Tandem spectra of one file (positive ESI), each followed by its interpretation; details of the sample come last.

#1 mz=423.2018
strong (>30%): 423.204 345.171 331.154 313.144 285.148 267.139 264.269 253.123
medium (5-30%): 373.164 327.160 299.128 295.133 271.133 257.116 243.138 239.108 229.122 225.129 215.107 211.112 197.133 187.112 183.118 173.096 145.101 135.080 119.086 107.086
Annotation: Ion C22H31O8+, likely [M+H]+ of C22H30O8; structure open. RT 541 s.
Peak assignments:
m/z 107.086 C8H11+
m/z 119.086 C9H11+
m/z 135.080 C9H11O+
m/z 145.101 C11H13+
m/z 173.096 C12H13O+
m/z 183.118 C14H15+
m/z 187.112 C13H15O+
m/z 197.133 C15H17+
m/z 211.112 C15H15O+
m/z 215.107 C14H15O2+
m/z 225.129 C16H17O+
m/z 243.138 C16H19O2+
m/z 271.133 C17H19O3+
m/z 285.148 C18H21O3+
m/z 295.133 C19H19O3+
m/z 313.144 C19H21O4+
m/z 327.160 C20H23O4+
m/z 331.154 C19H23O5+
m/z 345.171 C20H25O5+
m/z 423.204 precursor

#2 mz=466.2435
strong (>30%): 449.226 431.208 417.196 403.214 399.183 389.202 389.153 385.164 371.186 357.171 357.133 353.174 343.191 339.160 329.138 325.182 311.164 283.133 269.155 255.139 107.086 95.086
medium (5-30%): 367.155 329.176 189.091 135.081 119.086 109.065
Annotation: Ion C24H36NO8+, likely [M+NH4]+ of C24H32O8; structure open. RT 545 s.
Peak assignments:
m/z 95.086 C7H11+
m/z 107.086 C8H11+
m/z 109.065 C7H9O+
m/z 119.086 C9H11+
m/z 135.081 C9H11O+
m/z 189.091 C12H13O2+
m/z 255.139 C17H19O2+
m/z 269.155 C18H21O2+
m/z 325.182 C21H25O3+
m/z 329.176 C20H25O4+
m/z 339.160 C21H23O4+
m/z 343.191 C21H27O4+
m/z 357.171 C21H25O5+
m/z 367.155 C22H23O5+
m/z 371.186 C22H27O5+
m/z 403.214 C23H31O6+
m/z 431.208 C24H31O7+

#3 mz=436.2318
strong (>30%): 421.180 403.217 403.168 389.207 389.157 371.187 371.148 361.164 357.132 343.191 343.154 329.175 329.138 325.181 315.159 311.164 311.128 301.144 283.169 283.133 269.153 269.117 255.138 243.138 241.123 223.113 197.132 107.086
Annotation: Composition C23H34NO7+; not identified further. A better scan would help confirm this. RT 548 s.

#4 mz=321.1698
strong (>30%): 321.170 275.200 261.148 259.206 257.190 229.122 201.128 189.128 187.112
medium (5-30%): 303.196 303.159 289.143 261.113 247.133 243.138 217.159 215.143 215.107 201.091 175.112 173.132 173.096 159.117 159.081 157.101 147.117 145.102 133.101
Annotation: Tentative composition C18H25O5+. RT 550 s.
Peak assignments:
m/z 133.101 C10H13+
m/z 145.102 C11H13+
m/z 147.117 C11H15+
m/z 157.101 C12H13+
m/z 159.081 C11H11O+
m/z 159.117 C12H15+
m/z 173.096 C12H13O+
m/z 173.132 C13H17+
m/z 175.112 C12H15O+
m/z 187.112 C13H15O+
m/z 189.128 C13H17O+
m/z 201.091 C13H13O2+
m/z 201.128 C14H17O+
m/z 215.107 C14H15O2+
m/z 215.143 C15H19O+
m/z 217.159 C15H21O+
m/z 229.122 C15H17O2+
m/z 243.138 C16H19O2+
m/z 247.133 C15H19O3+
m/z 261.113 C15H17O4+
m/z 303.159 C18H23O4+
m/z 321.170 precursor

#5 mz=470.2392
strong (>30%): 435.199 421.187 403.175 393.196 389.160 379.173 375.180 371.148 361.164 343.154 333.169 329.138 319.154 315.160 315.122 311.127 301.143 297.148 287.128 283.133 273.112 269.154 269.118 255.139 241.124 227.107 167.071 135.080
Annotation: Ion C23H36NO9+, likely [M+NH4]+ of C23H32O9; structure open. RT 552 s.

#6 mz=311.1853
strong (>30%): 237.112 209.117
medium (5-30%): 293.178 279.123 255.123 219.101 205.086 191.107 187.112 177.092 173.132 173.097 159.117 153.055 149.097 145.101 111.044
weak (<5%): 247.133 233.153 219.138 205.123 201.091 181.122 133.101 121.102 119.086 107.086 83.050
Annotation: Ion C17H27O5+, likely [M+H]+ of C17H26O5; structure open. RT 554 s.
Peak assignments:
m/z 83.050 C5H7O+
m/z 107.086 C8H11+
m/z 111.044 C6H7O2+
m/z 121.102 C9H13+
m/z 133.101 C10H13+
m/z 145.101 C11H13+
m/z 149.097 C10H13O+
m/z 153.055 C8H9O3+
m/z 159.117 C12H15+
m/z 173.132 C13H17+
m/z 177.092 C11H13O2+
m/z 191.107 C12H15O2+
m/z 205.123 C13H17O2+
m/z 209.117 C12H17O3+
m/z 219.138 C14H19O2+
m/z 247.133 C15H19O3+

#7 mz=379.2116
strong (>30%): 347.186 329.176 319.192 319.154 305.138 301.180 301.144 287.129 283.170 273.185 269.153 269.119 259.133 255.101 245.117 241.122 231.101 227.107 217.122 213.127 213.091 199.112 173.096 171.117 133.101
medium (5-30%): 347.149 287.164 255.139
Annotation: Ion C21H31O6+, likely [M+H]+ of C21H30O6; structure open. RT 558 s.
Peak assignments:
m/z 133.101 C10H13+
m/z 171.117 C13H15+
m/z 173.096 C12H13O+
m/z 199.112 C14H15O+
m/z 213.127 C15H17O+
m/z 217.122 C14H17O2+
m/z 231.101 C14H15O3+
m/z 259.133 C16H19O3+
m/z 273.185 C18H25O2+
m/z 283.170 C19H23O2+
m/z 287.164 C18H23O3+
m/z 301.144 C18H21O4+
m/z 301.180 C19H25O3+
m/z 305.138 C17H21O5+
m/z 319.154 C18H23O5+
m/z 319.192 C19H27O4+
m/z 329.176 C20H25O4+
m/z 347.186 C20H27O5+

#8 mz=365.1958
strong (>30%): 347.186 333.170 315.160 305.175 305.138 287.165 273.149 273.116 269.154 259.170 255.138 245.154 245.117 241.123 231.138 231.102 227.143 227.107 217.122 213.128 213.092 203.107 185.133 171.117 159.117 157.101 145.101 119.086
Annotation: Ion C20H29O6+, likely [M+H]+ of C20H28O6; structure open. RT 561 s.
Candidates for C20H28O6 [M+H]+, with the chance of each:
Penioxalicin, C=C1CC2OC(=O)C(C)C2C(C)(CC(=O)O)C1CCC(C)=C(C)C(=O)O (0.07)
COC(=O)C1(C)CCCC2(C)C(CCC3=CC(=O)OC3)OC(=O)CCC12 (0.04)
CCCC1=C(C(=O)OC)OC23CCCCC12OC(C(=O)OC)=C3CCC (0.03)
none of these (0.86)
Peak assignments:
m/z 119.086 C9H11+
m/z 145.101 C11H13+
m/z 157.101 C12H13+
m/z 159.117 C12H15+
m/z 171.117 C13H15+
m/z 185.133 C14H17+
m/z 203.107 C13H15O2+
m/z 213.128 C15H17O+
m/z 231.102 C14H15O3+
m/z 245.154 C16H21O2+
m/z 255.138 C17H19O2+
m/z 259.170 C17H23O2+
m/z 269.154 C18H21O2+
m/z 273.149 C17H21O3+
m/z 287.165 C18H23O3+
m/z 305.175 C18H25O4+
m/z 315.160 C19H23O4+
m/z 333.170 C19H25O5+
m/z 347.186 C20H27O5+

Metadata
Source given for the study: environmental samples
Mass spectrometer: Q Exactive
Preparation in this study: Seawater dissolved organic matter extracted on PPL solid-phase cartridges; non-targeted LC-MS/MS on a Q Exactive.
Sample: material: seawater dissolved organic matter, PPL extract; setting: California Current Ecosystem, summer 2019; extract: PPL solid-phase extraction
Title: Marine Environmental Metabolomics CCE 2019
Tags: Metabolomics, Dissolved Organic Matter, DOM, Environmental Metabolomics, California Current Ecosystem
